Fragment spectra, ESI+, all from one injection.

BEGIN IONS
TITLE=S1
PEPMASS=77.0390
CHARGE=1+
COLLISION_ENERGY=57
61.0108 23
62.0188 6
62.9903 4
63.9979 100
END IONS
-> The ion is C6H5+. Possibly formed in the source. Some main peaks are unassigned, so the spectrum may be mixed. It comes off at 93 s.

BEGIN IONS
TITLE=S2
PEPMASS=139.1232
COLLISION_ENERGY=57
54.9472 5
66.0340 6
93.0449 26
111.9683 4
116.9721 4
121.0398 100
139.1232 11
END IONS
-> Ion formula probably C8H15N2+. A better scan would help confirm this. Some main peaks are unassigned, so the spectrum may be mixed. The spectrum may be mixed. It comes off at 105 s.

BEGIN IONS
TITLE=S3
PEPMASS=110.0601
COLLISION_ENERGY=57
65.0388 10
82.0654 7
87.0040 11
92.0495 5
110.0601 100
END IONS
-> The ion is C6H8NO+. The spectrum may be mixed. It comes off at 97 s.
Assigned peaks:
65.0388 C5H5+
82.0654 C5H8N+
92.0495 C6H6N+
110.0601 C6H8NO+ precursor
Chance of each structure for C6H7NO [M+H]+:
2-aminophenol, Nc1ccccc1O: 0.12
something else: 0.88

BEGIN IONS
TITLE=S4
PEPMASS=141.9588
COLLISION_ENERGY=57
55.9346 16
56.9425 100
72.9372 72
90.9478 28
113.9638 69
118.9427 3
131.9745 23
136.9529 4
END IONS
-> Reads as inorganic or metal-containing ion. It comes off at 106 s.

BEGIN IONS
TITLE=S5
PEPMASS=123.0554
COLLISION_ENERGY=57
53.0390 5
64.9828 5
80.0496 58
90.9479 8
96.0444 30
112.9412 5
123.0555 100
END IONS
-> [M+H]+ of C6H6N2O, probably Nicotinamide, NC(=O)c1cccnc1. It comes off at 101 s.
Assigned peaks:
53.0390 C4H5+
80.0496 C5H6N+
96.0444 C5H6NO+
123.0555 C6H7N2O+ precursor
Chance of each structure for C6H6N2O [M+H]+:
Nicotinamide, NC(=O)c1cccnc1: 0.86
Isonicotinamide, NC(=O)c1ccncc1: 0.04
something else: 0.10

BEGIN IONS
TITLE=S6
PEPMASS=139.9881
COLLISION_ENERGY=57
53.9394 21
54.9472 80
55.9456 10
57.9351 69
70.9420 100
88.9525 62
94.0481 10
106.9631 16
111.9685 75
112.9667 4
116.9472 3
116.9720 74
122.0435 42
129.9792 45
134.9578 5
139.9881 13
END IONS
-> Reads as inorganic or metal-containing ion. The spectrum may be mixed. It comes off at 108 s.

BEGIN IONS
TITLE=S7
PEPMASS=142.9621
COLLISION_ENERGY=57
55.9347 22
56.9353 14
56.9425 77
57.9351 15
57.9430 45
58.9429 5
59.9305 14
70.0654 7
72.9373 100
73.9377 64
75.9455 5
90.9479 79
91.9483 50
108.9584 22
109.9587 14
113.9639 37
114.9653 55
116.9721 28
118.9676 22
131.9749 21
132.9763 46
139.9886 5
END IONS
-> Reads as inorganic or metal-containing ion. The spectrum may be mixed. It comes off at 91 s.

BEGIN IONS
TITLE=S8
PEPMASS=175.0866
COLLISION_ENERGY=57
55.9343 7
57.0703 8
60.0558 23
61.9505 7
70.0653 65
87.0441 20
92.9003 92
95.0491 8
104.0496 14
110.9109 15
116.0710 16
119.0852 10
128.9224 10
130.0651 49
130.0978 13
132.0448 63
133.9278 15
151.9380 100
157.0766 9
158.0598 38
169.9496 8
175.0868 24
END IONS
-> Ion formula probably C10H11N2O+. The call may need more than this one scan. The spectrum may be mixed. It comes off at 89 s.

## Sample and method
Organism listed for the study: Eggerthella lenta
Instrument: Thermo Q Exactive HF hybrid Orbitrap
Run details: strain: c; time: 44; chromatography: HILIC; ACQUITY UPLC BEH Amide (150 x 2.1mm,1.7um); arg group: HR; material: Bacterial culture supernatant; time point: TP3
Project: Time course 3: Growth of Eggerthella lenta in defined media with some samples receiving 13C6 stable isotope labeled arginine (intracellular samples)
